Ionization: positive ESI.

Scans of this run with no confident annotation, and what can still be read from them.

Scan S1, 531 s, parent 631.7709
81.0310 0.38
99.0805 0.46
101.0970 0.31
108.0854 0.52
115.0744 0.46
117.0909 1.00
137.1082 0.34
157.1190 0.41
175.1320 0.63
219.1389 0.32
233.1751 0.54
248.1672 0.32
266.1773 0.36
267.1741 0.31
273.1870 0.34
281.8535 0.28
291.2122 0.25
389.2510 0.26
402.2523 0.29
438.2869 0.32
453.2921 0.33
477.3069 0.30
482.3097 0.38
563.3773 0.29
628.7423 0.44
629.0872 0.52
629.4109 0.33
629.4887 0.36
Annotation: Low-mass fragments fit 117.0909 C6H13O2+, 99.0805 C6H11O+.

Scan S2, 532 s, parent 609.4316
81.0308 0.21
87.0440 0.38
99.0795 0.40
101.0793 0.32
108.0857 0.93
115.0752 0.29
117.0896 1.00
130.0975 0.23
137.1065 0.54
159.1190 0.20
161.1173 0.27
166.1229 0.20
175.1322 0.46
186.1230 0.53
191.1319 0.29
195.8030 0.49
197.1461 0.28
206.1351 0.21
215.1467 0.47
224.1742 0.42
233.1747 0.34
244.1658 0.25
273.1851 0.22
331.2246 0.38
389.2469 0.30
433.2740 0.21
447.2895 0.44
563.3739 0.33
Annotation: Low-mass fragments fit 166.1229 C10H16NO+, 161.1173 C8H17O3+, 137.1065 C8H13N2+, 115.0752 C6H11O2+, 87.0440 C4H7O2+.

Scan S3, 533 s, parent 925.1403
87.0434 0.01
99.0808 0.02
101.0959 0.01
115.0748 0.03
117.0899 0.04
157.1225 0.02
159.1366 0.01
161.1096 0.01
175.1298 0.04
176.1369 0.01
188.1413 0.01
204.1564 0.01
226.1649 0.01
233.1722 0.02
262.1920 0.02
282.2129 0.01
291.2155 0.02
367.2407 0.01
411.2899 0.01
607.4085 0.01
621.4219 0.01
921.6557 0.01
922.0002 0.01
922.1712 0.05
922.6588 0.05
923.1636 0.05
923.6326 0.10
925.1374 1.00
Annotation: Low-mass fragments fit 157.1225 C9H17O2+, 115.0748 C6H11O2+, 101.0959 C6H13O+, 99.0808 C6H11O+, 87.0434 C4H7O2+.

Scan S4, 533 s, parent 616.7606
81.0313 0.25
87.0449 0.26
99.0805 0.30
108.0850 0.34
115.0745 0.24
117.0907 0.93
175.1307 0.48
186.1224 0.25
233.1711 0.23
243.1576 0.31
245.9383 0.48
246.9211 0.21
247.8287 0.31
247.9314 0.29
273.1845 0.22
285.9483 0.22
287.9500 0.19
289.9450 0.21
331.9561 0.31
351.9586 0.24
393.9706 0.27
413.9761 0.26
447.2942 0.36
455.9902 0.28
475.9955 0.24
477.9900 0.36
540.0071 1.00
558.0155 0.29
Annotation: Likely inorganic or metal-containing ion. This scan alone may not settle the call.

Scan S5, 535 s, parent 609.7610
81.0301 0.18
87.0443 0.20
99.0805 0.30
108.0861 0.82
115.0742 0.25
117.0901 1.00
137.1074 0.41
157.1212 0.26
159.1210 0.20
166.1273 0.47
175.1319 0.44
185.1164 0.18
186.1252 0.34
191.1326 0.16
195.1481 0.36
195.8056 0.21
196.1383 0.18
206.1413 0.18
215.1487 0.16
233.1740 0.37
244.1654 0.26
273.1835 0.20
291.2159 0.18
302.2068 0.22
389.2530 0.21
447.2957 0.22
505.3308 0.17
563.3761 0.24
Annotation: Low-mass fragments fit 137.1074 C8H13N2+, 99.0805 C6H11O+, 87.0443 C4H7O2+.

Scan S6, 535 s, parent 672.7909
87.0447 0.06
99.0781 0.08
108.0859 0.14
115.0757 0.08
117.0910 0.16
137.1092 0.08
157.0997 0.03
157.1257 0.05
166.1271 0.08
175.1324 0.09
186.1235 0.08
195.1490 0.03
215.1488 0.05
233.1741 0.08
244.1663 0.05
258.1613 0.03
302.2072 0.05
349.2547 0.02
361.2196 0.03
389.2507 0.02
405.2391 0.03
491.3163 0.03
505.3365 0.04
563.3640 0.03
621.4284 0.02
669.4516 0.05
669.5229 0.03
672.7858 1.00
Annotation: Low-mass fragments fit 117.0910 C6H13O2+, 115.0757 C6H11O2+.

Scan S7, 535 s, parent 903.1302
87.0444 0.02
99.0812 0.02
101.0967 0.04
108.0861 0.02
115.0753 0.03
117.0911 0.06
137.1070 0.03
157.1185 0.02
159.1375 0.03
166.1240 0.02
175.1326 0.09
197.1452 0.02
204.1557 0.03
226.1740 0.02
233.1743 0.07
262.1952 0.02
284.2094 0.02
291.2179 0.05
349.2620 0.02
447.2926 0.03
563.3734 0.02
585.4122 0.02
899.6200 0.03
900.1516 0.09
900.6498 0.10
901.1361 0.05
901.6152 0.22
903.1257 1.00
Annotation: Low-mass fragments fit 159.1375 C9H19O2+, 137.1070 C8H13N2+, 117.0911 C6H13O2+, 115.0753 C6H11O2+, 87.0444 C4H7O2+.

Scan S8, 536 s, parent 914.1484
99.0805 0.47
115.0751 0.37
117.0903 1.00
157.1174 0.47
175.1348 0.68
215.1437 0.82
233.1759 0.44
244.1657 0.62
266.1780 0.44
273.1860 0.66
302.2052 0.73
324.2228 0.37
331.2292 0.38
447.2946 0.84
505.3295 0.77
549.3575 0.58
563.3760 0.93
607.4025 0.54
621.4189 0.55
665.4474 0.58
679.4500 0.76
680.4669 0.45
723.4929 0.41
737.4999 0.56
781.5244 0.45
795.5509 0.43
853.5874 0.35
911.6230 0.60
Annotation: Low-mass fragments fit 115.0751 C6H11O2+, 99.0805 C6H11O+.

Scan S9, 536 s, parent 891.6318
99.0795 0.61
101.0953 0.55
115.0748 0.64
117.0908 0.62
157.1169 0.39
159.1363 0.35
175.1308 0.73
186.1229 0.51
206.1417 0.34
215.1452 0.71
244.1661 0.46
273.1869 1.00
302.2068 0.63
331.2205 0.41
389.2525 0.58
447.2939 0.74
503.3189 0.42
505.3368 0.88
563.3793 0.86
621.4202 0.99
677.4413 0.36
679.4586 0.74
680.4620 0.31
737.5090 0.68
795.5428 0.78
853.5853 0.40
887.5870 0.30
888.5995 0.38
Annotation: Low-mass fragments fit 117.0908 C6H13O2+, 115.0748 C6H11O2+.

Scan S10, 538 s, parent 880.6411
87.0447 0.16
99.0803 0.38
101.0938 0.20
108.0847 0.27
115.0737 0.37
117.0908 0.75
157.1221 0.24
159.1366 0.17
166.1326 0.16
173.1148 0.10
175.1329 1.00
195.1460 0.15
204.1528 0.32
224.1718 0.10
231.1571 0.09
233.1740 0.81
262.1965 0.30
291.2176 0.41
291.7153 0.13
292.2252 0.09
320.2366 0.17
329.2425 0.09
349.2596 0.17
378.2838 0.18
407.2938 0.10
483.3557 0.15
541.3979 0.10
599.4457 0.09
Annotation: Low-mass fragments fit 166.1326 C9H16N3+, 157.1221 C9H17O2+, 117.0908 C6H13O2+, 99.0803 C6H11O+.

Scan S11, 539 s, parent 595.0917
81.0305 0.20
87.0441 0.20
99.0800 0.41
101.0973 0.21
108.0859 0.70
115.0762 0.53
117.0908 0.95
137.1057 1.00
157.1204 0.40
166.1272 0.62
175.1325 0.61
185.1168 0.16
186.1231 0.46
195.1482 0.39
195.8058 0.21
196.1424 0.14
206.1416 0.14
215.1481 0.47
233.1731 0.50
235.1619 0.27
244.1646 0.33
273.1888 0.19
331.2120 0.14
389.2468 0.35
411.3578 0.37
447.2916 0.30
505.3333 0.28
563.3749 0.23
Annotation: Low-mass fragments fit 117.0908 C6H13O2+, 99.0800 C6H11O+, 87.0441 C4H7O2+.

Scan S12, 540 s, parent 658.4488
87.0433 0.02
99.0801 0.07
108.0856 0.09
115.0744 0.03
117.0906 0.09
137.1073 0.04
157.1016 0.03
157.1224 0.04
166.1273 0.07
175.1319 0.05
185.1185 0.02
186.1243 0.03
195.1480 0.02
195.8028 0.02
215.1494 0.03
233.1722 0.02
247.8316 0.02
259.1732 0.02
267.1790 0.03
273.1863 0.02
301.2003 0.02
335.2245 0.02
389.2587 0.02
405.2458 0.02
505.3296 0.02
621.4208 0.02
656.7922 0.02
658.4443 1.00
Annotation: Low-mass fragments fit 157.1224 C9H17O2+, 137.1073 C8H13N2+, 117.0906 C6H13O2+, 99.0801 C6H11O+, 87.0433 C4H7O2+.

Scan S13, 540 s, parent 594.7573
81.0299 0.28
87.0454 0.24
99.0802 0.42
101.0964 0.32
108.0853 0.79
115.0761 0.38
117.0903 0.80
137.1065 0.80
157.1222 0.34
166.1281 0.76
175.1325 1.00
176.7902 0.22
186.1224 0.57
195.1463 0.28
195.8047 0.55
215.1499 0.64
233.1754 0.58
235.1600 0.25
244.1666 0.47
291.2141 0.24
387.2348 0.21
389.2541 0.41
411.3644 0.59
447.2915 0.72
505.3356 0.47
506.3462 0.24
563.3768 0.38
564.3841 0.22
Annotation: Low-mass fragments fit 157.1222 C9H17O2+, 137.1065 C8H13N2+, 101.0964 C6H13O+, 99.0802 C6H11O+.

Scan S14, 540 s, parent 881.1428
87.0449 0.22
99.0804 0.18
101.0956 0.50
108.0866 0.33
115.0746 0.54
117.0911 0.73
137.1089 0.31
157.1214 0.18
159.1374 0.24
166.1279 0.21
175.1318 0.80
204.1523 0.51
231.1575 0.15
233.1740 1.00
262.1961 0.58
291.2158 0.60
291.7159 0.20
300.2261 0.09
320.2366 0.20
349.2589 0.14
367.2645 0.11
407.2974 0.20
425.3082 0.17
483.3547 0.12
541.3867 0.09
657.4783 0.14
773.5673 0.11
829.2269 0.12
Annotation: Low-mass fragments fit 159.1374 C9H19O2+, 117.0911 C6H13O2+, 101.0956 C6H13O+, 99.0804 C6H11O+.

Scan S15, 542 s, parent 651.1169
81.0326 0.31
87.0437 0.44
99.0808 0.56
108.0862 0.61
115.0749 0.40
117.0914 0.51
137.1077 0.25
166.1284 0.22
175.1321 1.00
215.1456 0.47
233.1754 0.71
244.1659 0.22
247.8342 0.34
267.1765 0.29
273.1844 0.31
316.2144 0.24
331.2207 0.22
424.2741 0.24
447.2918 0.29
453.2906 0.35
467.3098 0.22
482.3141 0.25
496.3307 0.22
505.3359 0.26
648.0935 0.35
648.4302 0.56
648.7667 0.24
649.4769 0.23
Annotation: Low-mass fragments fit 115.0749 C6H11O2+, 99.0808 C6H11O+, 87.0437 C4H7O2+.

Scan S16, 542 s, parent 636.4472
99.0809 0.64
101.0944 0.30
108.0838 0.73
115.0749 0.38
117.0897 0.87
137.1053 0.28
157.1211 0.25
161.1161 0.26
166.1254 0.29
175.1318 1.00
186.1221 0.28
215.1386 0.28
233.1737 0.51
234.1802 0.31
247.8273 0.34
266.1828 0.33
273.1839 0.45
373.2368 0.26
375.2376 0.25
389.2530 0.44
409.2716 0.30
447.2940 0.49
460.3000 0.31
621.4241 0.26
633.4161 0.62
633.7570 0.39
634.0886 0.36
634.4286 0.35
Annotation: Low-mass fragments fit 115.0749 C6H11O2+.

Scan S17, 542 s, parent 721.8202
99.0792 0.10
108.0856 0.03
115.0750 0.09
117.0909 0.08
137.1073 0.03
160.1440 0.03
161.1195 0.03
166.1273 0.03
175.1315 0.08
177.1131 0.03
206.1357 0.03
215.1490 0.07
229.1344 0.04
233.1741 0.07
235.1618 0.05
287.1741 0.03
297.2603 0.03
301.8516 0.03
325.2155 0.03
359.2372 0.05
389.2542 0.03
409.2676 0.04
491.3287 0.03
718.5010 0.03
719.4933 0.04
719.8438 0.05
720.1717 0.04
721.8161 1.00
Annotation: Low-mass fragments fit 160.1440 C7H18N3O+, 137.1073 C8H13N2+, 117.0909 C6H13O2+, 115.0750 C6H11O2+.

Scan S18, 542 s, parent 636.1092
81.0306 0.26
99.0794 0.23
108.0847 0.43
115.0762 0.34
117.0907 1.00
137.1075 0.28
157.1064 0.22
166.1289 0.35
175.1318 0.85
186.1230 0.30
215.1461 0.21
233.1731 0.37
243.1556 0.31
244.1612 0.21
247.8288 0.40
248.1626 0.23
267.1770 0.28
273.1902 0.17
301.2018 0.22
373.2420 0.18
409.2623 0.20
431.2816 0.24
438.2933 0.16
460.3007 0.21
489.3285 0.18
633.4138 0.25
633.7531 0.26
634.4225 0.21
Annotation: Low-mass fragments fit 137.1075 C8H13N2+, 117.0907 C6H13O2+.

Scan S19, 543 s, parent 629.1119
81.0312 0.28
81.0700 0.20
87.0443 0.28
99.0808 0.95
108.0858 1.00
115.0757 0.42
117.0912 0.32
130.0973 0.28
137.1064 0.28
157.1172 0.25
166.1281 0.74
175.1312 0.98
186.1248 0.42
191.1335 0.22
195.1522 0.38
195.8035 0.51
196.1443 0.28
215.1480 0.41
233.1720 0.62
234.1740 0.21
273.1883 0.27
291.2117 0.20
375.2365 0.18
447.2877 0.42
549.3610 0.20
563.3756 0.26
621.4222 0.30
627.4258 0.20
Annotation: Low-mass fragments fit 137.1064 C8H13N2+, 117.0912 C6H13O2+, 115.0757 C6H11O2+, 99.0808 C6H11O+, 87.0443 C4H7O2+, 81.0700 C6H9+.
